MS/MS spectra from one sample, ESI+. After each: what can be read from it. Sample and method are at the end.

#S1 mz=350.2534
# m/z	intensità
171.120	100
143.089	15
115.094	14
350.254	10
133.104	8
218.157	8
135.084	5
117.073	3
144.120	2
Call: Candidate ion formulas, none certain: C18H40NOS2+ (score 0.16, explains 82%). RT = 7.4 min

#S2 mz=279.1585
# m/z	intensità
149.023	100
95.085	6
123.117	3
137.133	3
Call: [M+H]+ of C16H22O4; a weak lead is Dibutyl phthalate, CCCCOC(=O)c1ccccc1C(=O)OCCCC or something close to it. Likely class: Benzene and substituted derivatives. Confidence 0.51. RT = 7.5 min.
Chance of each structure for C16H22O4 [M+H]+: 0.51 Dibutyl phthalate, CCCCOC(=O)c1ccccc1C(=O)OCCCC | 0.07 Diisobutyl phthalate, CC(C)COC(=O)c1ccccc1C(=O)OCC(C)C | 0.05 MEHP, CCCCC(CC)COC(=O)c1ccccc1C(=O)O | 0.37 not listed
Assigned peaks: m/z 149.023 C8H5O3+ | m/z 95.085 C7H11+

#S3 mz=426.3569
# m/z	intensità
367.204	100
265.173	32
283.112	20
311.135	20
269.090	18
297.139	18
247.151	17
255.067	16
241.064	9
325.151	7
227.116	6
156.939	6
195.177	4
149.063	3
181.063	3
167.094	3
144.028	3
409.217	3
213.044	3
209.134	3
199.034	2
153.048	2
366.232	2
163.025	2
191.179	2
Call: Ion formula probably C25H48NO4+. This scan alone may not settle the call. Some main peaks are unassigned, so the spectrum may be mixed. RT = 7.5 min

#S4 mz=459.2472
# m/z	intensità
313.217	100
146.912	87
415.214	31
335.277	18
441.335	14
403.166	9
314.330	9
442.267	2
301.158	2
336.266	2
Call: Ion formula probably C21H41NaO7P+. This scan alone may not settle the call. RT = 7.6 min

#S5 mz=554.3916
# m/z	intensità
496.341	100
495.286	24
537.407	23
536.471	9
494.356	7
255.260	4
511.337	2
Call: Ion formula probably C26H57N3O7P+. This scan alone may not settle the call. Confidence 0.71. RT = 7.7 min.
Assigned peaks: m/z 496.341 C24H51NO7P+

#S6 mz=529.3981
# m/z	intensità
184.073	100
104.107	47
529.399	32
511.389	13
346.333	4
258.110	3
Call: Precursor loses H2O to 511.389. Candidate ion formulas, none certain: C32H53N2O4+ (score 0.78, explains 89%); C25H58N2O7P+ (score 0.20, explains 96%). If right, neutral C32H52N2O4, [M+H]+. Assuming C32H53N2O4+: fragments: 511.389 C32H51N2O3+, 104.107 C5H14NO+. RT = 7.7 min

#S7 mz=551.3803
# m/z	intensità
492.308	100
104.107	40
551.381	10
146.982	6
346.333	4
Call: Precursor loses C3H9N to 492.308. Low-mass fragments fit 104.107 C5H14NO+. Often a marker: 104.107 (choline); isomers are possible. RT = 7.7 min

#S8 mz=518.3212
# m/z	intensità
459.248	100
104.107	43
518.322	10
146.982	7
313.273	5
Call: Probably LPC 16:0, C24H50NO7P, as [M+Na]+. Confidence 0.73. RT = 7.7 min.
Assigned peaks: m/z 518.322 C24H50NNaO7P+ (precursor) | m/z 459.248 C21H41NaO7P+ | m/z 313.273 C19H37O3+ | m/z 146.982 C2H5NaO4P+ | m/z 104.107 C5H14NO+

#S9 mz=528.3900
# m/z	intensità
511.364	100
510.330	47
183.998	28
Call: Ion formula probably C29H54NO7+. This scan alone may not settle the call. Confidence 0.76. RT = 7.7 min.
Assigned peaks: m/z 511.364 C29H51O7+

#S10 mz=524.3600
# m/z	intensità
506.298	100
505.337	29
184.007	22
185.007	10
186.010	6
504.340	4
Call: Ion formula probably C26H53NO7P+. The selected precursor is its M+2 isotope peak. RT = 7.8 min

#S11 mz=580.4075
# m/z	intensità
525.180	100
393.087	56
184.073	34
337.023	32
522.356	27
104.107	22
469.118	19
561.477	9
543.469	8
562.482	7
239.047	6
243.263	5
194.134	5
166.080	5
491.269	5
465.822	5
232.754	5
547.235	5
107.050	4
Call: Ion formula probably C28H59N3O7P+. This scan alone may not settle the call. Some main peaks are unassigned, so the spectrum may be mixed. RT = 7.8 min

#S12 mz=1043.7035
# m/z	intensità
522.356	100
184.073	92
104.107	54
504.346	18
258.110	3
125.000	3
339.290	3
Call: Composition C52H105N2O14P2+; not identified further. Likely class: Glycerophospholipids. Confidence 0.99. RT = 7.8 min.
Assigned peaks: m/z 184.073 C5H15NO4P+ | m/z 104.107 C5H14NO+

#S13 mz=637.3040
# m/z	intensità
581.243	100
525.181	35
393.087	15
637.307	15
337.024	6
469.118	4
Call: Ion formula probably C33H51O8P2+. This ion alone may not settle the call. Confidence 0.66. RT = 7.8 min.
Assigned peaks: m/z 637.307 C33H51O8P2+ (precursor) | m/z 581.243 C29H43O8P2+ | m/z 525.181 C25H35O8P2+ | m/z 393.087 C15H23O8P2+ | m/z 337.024 C11H15O8P2+

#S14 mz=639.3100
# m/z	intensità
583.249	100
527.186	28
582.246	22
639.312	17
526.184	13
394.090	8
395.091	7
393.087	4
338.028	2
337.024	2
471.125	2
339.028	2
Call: Precursor loses C4H8 to 583.249. Candidate ion formulas, none certain: C31H47N2O12+ (score 0.11, explains 68%). RT = 7.9 min

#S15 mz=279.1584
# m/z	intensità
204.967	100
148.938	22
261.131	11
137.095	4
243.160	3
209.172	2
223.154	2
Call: Composition C16H23O4+; not identified further. This scan alone may not settle the call. Some main peaks are unassigned, so the spectrum may be mixed. RT = 8.1 min

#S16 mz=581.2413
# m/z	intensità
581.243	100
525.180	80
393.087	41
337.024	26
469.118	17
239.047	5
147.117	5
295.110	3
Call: Precursor loses C4H8 to 525.180. Low-mass fragments fit 147.117 C11H15+. Candidate ion formulas, none certain: C29H43O8P2+ (score 0.18, explains 100%). RT = 8.1 min

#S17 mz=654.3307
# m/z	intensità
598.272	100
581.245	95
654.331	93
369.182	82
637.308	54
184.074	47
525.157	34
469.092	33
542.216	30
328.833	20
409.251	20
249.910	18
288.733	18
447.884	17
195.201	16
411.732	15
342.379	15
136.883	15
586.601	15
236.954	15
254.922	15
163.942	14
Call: Ion formula probably C33H54NO8P2+. This scan alone may not settle the call. Confidence 0.79. RT = 8.1 min.
Assigned peaks: m/z 654.331 C33H54NO8P2+ (precursor) | m/z 598.272 C29H46NO8P2+ | m/z 581.245 C29H43O8P2+ | m/z 542.216 C26H40O8P2+• | m/z 369.182 C19H30O5P+ | m/z 184.074 C5H15NO4P+ | m/z 163.942 C3H2O4P2+•

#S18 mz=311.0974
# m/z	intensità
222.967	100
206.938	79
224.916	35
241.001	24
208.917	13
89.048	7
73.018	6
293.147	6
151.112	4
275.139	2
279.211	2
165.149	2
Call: Reads as siloxane background ion. This scan alone may not settle the call. Confidence 0.93. RT = 8.2 min

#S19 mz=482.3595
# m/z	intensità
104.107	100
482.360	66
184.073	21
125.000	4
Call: Probably LPC O-16:0, C24H52NO6P, as [M+H]+. Confidence 0.84. RT = 8.2 min.
Assigned peaks: m/z 482.360 C24H53NO6P+ (precursor) | m/z 184.073 C5H15NO4P+ | m/z 125.000 C2H6O4P+ | m/z 104.107 C5H14NO+

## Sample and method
Organism or sample type: Homo sapiens
Mass spectrometer: LTQ Velos ETD
Clinical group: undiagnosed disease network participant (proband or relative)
Material: blood plasma
Method: LC-MS/MS lipidomics, positive mode
Title: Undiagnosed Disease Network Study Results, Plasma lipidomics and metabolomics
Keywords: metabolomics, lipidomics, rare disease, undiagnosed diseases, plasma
